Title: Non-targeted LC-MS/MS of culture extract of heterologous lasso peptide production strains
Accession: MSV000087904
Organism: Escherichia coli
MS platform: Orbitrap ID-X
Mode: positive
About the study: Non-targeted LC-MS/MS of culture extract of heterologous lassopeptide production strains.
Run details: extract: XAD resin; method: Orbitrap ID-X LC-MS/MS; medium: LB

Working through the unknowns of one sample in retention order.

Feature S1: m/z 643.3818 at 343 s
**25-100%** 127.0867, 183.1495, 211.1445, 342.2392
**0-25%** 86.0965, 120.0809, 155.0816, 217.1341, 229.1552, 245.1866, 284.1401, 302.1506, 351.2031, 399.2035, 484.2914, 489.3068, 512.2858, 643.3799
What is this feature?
Tentatively CCC(C)C(NC(=O)C1CCCN1C(=O)C(Cc1ccccc1)NC(=O)C1CCCN1C(=O)CN)C(=O)NC(CC(C)C)C(=O)O or a related isomer (C33H50N6O7, [M+H]+).
Ranked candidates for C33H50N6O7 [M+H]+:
  CCC(C)C(NC(=O)C(NC(=O)C1CCCN1C(=O)C(Cc1ccccc1)NC(=O)C1CCCN1C(=O)CN)C(C)CC)C(=O)O 0.09
  CCC(C)C(NC(=O)C1CCCN1C(=O)C(Cc1ccccc1)NC(=O)C1CCCN1C(=O)CN)C(=O)NC(CC(C)C)C(=O)O 0.03
  something else 0.88
Fragment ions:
  86.0965 C5H12N+
  120.0809 C8H10N+
  127.0867 C6H11N2O+
  155.0816 C7H11N2O2+
  183.1495 C10H19N2O+
  211.1445 C11H19N2O2+
  217.1341 C13H17N2O+
  229.1552 C11H21N2O3+
  245.1866 C12H25N2O3+
  284.1401 C16H18N3O2+
  302.1506 C16H20N3O3+
  342.2392 C17H32N3O4+
  351.2031 C17H27N4O4+
  399.2035 C21H27N4O4+
  484.2914 C26H38N5O4+
  489.3068 C26H41N4O5+
  512.2858 C27H38N5O5+
  643.3799 C33H51N6O7+ (precursor)

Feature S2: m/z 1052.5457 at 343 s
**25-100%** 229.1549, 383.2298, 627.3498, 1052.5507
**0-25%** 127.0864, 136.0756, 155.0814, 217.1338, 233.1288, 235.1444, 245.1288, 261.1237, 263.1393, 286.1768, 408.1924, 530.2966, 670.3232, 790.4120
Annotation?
By mass alone: 136.0756 C8H10NO+. No confident formula. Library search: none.

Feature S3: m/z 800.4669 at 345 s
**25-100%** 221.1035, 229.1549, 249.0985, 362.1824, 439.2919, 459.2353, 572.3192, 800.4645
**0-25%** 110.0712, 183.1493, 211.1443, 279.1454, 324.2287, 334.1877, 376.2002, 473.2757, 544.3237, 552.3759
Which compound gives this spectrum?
C39H62N9O9+; most likely C39H61N9O9 as [M+H]+. No structure assigned.
Fragment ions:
  183.1493 C10H19N2O+
  211.1443 C11H19N2O2+
  221.1035 C10H13N4O2+
  229.1549 C11H21N2O3+
  249.0985 C11H13N4O3+
  376.2002 C19H22N9+
  572.3192 C28H42N7O6+
  800.4645 C39H62N9O9+ (precursor)

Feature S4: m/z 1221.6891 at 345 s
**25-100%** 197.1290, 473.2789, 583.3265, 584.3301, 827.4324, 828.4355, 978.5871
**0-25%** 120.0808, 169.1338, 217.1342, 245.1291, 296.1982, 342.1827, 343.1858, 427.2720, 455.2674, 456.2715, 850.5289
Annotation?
By mass alone: 169.1338 C9H17N2O+, 120.0808 C8H10N+. No confident formula. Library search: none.

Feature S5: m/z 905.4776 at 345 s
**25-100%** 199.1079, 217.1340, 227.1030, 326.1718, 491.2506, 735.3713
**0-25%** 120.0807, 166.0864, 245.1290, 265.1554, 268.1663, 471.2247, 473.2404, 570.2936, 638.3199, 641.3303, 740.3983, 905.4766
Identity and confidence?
Tentatively CC(NC(=O)C(N)C(C)C)C(=O)N1CCCC1C(=O)NC(Cc1ccccc1)C(=O)N1CCCC1C(=O)NC(CCC(=O)O)C(=O)NC(C(=O)NC(Cc1ccccc1)C(=O)O)C(C)C or a related isomer (C46H64N8O11, [M+H]+). Class: Carboxylic acids and derivatives.
Ranked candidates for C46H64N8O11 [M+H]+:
  CC(NC(=O)C(N)C(C)C)C(=O)N1CCCC1C(=O)NC(Cc1ccccc1)C(=O)N1CCCC1C(=O)NC(CCC(=O)O)C(=O)NC(C(=O)NC(Cc1ccccc1)C(=O)O)C(C)C 0.24
  something else 0.76
Fragment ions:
  120.0807 C8H10N+
  166.0864 C9H12NO2+
  199.1079 C9H15N2O3+
  217.1340 C13H17N2O+
  227.1030 C10H15N2O4+
  245.1290 C14H17N2O2+
  265.1554 C14H21N2O3+
  268.1663 C13H22N3O3+
  638.3199 C33H44N5O8+
  905.4766 C46H65N8O11+ (precursor)

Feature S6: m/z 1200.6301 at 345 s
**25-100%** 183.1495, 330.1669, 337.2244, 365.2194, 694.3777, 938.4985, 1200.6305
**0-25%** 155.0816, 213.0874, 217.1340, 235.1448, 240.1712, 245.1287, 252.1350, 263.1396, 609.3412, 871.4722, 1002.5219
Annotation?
By mass alone: 155.0816 C7H11N2O2+. No confident formula. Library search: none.

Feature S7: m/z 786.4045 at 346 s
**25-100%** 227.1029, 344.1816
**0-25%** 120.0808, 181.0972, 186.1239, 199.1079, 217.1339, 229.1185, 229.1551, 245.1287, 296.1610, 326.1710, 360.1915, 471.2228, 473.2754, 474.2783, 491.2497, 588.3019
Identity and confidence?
C38H56N7O11+; most likely C38H55N7O11 as [M+H]+. No structure assigned.
Fragment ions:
  181.0972 C9H13N2O2+
  199.1079 C9H15N2O3+
  217.1339 C13H17N2O+
  227.1029 C10H15N2O4+
  229.1185 C10H17N2O4+
  229.1551 C11H21N2O3+
  245.1287 C14H17N2O2+
  326.1710 C15H24N3O5+
  360.1915 C19H26N3O4+
  474.2783 C17H40N5O10+

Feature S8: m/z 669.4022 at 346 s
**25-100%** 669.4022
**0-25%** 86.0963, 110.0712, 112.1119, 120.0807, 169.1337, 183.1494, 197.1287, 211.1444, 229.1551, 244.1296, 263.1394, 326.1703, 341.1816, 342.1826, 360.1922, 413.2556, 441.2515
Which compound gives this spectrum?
By mass alone: 169.1337 C9H17N2O+, 120.0807 C8H10N+, 112.1119 C7H14N+, 110.0712 C5H8N3+, 86.0963 C5H12N+. No confident formula. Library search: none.

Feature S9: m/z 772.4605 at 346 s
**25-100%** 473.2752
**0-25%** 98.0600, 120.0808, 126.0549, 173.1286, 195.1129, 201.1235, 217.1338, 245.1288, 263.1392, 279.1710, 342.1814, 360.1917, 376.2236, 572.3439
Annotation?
C39H62N7O9+; most likely C39H61N7O9 as [M+H]+. No structure assigned.
Fragment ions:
  120.0808 C8H10N+
  173.1286 C8H17N2O2+
  201.1235 C9H17N2O3+
  217.1338 C13H17N2O+
  245.1288 C14H17N2O2+
  279.1710 C15H23N2O3+
  342.1814 C19H24N3O3+
  572.3439 C30H46N5O6+

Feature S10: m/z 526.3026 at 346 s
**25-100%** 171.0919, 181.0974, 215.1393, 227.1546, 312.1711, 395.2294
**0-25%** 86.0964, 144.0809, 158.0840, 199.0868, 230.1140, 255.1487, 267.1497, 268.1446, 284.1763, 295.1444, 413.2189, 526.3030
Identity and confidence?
Ion formula probably C28H40N5O5+.
Fragment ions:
  86.0964 C5H12N+
  144.0809 C10H10N+
  158.0840 C10H10N2+•
  171.0919 C11H11N2+
  181.0974 C9H13N2O2+
  199.0868 C12H11N2O+
  215.1393 C10H19N2O3+
  227.1546 C15H19N2+
  230.1140 C9H16N3O4+
  255.1487 C16H19N2O+
  267.1497 C17H19N2O+
  268.1446 C16H18N3O+
  284.1763 C17H22N3O+
  295.1444 C18H19N2O2+
  312.1711 C18H22N3O2+
  395.2294 C19H31N4O5+
  413.2189 C22H29N4O4+
  526.3030 C28H40N5O5+ (precursor)

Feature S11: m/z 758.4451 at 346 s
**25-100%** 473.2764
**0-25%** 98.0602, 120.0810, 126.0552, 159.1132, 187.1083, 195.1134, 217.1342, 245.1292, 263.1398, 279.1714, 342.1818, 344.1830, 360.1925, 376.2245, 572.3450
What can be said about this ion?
By mass alone: 159.1132 C7H15N2O2+, 120.0810 C8H10N+. No confident formula. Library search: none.

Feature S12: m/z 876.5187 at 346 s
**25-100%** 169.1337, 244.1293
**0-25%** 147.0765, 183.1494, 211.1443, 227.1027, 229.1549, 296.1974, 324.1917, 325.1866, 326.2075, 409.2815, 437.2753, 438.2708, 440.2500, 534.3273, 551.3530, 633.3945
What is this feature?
By mass alone: 169.1337 C9H17N2O+, 147.0765 C5H11N2O3+. No confident formula. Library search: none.

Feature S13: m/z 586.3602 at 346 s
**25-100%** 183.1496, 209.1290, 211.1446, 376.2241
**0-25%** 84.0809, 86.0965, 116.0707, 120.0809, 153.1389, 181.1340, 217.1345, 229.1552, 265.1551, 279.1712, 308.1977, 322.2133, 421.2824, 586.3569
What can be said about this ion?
C31H48N5O6+; most likely C31H47N5O6 as [M+H]+. No structure assigned. Class: Polypeptides.
Ranked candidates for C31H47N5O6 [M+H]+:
  CCC(C)C(N)C(=O)N1CCCC1C(=O)N1CCCC1C(=O)NC(CC(C)C)C(=O)NC(Cc1ccccc1)C(=O)O (in silico) 0.08
  CC(C)CC(N)C(=O)N1CCCC1C(=O)N1CCCC1C(=O)NC(CC(C)C)C(=O)NC(Cc1ccccc1)C(=O)O (in silico) 0.05
  something else 0.87
Fragment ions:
  84.0809 C5H10N+
  86.0965 C5H12N+
  116.0707 C5H10NO2+
  120.0809 C8H10N+
  153.1389 C9H17N2+
  181.1340 C10H17N2O+
  183.1496 C10H19N2O+
  209.1290 C11H17N2O2+
  211.1446 C11H19N2O2+
  229.1552 C11H21N2O3+
  265.1551 C14H21N2O3+
  279.1712 C15H23N2O3+
  322.2133 C17H28N3O3+
  376.2241 C20H30N3O4+
  586.3569 C31H48N5O6+ (precursor)

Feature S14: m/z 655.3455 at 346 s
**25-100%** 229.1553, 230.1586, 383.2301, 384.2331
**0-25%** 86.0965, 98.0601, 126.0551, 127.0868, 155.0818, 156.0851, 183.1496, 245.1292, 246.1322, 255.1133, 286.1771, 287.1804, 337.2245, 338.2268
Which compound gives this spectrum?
By mass alone: 155.0818 C7H11N2O2+, 127.0868 C6H11N2O+, 126.0551 C6H8NO2+, 98.0601 C5H8NO+, 86.0965 C5H12N+. No confident formula. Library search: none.

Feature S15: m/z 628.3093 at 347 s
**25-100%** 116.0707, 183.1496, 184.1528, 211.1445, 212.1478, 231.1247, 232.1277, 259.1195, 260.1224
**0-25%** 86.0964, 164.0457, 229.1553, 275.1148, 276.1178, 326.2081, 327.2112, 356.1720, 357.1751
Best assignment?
C30H42N7O8+; most likely C30H41N7O8 as [M+H]+. No structure assigned.
Fragment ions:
  86.0964 C5H12N+
  116.0707 C5H10NO2+
  164.0457 C7H6N3O2+
  183.1496 C10H19N2O+
  211.1445 C11H19N2O2+
  229.1553 C11H21N2O3+
  231.1247 C12H15N4O+
  259.1195 C13H15N4O2+
  260.1224 C8H16N6O4+•
  275.1148 C13H15N4O3+
  276.1178 C8H16N6O5+•
  327.2112 C25H27+
  357.1751 C13H23N7O5+•

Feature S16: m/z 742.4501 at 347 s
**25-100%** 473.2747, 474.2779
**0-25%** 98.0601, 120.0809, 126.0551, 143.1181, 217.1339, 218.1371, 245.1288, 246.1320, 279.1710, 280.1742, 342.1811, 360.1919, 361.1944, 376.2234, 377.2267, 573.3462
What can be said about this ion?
C38H60N7O8+; most likely C38H59N7O8 as [M+H]+. No structure assigned. This scan alone may not settle the call.
Ranked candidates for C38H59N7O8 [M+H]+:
  CCC(C)C(NC(=O)C1CCCN1C(=O)C(Cc1ccccc1)NC(=O)C1CCCN1C(=O)CN)C(=O)NC(CC(C)C)C(=O)NC(C(=O)O)C(C)C 0.14
  CCC(C)C(NC(=O)C(NC(=O)C1CCCN1C(=O)C(Cc1ccccc1)NC(=O)C1CCCN1C(=O)CN)C(C)CC)C(=O)NC(C(=O)O)C(C)C 0.14
  something else 0.72
Fragment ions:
  98.0601 C5H8NO+
  120.0809 C8H10N+
  126.0551 C6H8NO2+
  143.1181 C7H15N2O+
  217.1339 C13H17N2O+
  245.1288 C14H17N2O2+
  279.1710 C15H23N2O3+
  342.1811 C19H24N3O3+
  361.1944 C28H25+
  377.2267 C29H29+

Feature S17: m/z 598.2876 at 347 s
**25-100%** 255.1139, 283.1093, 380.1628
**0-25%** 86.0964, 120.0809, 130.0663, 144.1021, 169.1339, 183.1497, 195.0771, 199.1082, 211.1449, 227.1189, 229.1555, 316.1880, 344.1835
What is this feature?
C30H40N5O8+; most likely C30H39N5O8 as [M+H]+. No structure assigned.
Fragment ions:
  169.1339 C9H17N2O+
  183.1497 C10H19N2O+
  227.1189 C14H15N2O+
  229.1555 C11H21N2O3+
  255.1139 C15H15N2O2+
  380.1628 C23H24O5+•

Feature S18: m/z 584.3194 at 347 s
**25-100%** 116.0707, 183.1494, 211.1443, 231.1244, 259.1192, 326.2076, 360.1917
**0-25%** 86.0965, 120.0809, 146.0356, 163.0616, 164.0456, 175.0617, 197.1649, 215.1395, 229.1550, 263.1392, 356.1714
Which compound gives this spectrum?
Ion formula probably C29H42N7O6+.
Fragment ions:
  86.0965 C5H12N+
  116.0707 C5H10NO2+
  164.0456 C7H6N3O2+
  183.1494 C10H19N2O+
  197.1649 C11H21N2O+
  211.1443 C11H19N2O2+
  215.1395 C10H19N2O3+
  229.1550 C11H21N2O3+
  231.1244 C12H15N4O+
  259.1192 C13H15N4O2+
  263.1392 C14H19N2O3+
  356.1714 C18H22N5O3+
  360.1917 C19H26N3O4+

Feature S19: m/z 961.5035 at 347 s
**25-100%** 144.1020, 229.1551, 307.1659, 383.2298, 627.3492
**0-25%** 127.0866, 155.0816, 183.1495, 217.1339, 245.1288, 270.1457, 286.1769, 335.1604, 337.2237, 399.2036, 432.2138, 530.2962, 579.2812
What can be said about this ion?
C49H69N8O12+; most likely C49H68N8O12 as [M+H]+. No structure assigned. Class: Carboxylic acids and derivatives.
Fragment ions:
  127.0866 C6H11N2O+
  144.1020 C7H14NO2+
  155.0816 C7H11N2O2+
  217.1339 C13H17N2O+
  229.1551 C11H21N2O3+
  245.1288 C14H17N2O2+

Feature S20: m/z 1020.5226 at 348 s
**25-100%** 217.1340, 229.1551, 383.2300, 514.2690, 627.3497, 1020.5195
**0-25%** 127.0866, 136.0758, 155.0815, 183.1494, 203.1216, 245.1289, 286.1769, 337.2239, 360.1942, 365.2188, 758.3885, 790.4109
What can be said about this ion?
By mass alone: 155.0815 C7H11N2O2+, 136.0758 C8H10NO+, 127.0866 C6H11N2O+. No confident formula. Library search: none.

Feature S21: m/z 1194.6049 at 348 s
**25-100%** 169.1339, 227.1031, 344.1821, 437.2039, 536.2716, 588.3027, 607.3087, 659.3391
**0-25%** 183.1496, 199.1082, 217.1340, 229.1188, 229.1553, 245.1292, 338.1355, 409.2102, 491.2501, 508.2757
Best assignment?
By mass alone: 169.1339 C9H17N2O+. No confident formula. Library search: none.

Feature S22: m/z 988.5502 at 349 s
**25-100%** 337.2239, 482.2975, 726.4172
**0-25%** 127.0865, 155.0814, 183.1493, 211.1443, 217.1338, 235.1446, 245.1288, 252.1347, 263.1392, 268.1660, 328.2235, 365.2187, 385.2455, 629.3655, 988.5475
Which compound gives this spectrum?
C51H74N9O11+; most likely C51H73N9O11 as [M+H]+. No structure assigned.
Fragment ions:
  127.0865 C6H11N2O+
  155.0814 C7H11N2O2+
  183.1493 C10H19N2O+
  211.1443 C11H19N2O2+
  217.1338 C13H17N2O+
  235.1446 C13H19N2O2+
  245.1288 C14H17N2O2+
  252.1347 C12H18N3O3+
  263.1392 C14H19N2O3+
  268.1660 C13H22N3O3+
  988.5475 C51H74N9O11+ (precursor)

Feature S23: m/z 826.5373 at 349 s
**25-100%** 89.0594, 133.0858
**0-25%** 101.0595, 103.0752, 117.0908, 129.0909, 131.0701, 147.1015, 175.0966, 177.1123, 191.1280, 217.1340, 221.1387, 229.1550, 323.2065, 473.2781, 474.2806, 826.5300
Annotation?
C37H80NO18+; most likely C37H76O18 as [M+NH4]+. No structure assigned. Class: Organooxygen compounds.
Ranked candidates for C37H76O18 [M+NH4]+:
  CCCOCCOCCOCCOCCOCCOCCOCCOCCOCCOCCOCCOCCOCCOCCOCCOCCOCCO 0.30
  something else 0.70
Fragment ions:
  89.0594 C4H9O2+
  101.0595 C5H9O2+
  131.0701 C6H11O3+
  133.0858 C6H13O3+
  147.1015 C7H15O3+
  175.0966 C8H15O4+
  177.1123 C8H17O4+
  221.1387 C10H21O5+
  826.5300 C37H80NO18+ (precursor)

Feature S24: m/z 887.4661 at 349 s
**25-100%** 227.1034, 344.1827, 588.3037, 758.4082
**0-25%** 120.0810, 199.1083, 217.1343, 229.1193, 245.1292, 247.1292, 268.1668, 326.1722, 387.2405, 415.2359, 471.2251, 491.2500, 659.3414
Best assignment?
Ion formula probably C46H63N8O10+. Another ion of the same compound would help confirm this.
Fragment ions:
  199.1083 C9H15N2O3+
  217.1343 C13H17N2O+
  245.1292 C14H17N2O2+
  588.3037 C29H42N5O8+
  758.4082 C37H56N7O10+

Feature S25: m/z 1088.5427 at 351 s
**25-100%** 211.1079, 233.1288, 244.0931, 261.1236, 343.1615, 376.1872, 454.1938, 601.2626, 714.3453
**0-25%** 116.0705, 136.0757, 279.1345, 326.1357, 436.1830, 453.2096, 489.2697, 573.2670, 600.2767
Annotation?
By mass alone: 136.0757 C8H10NO+, 116.0705 C5H10NO2+. No confident formula. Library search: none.
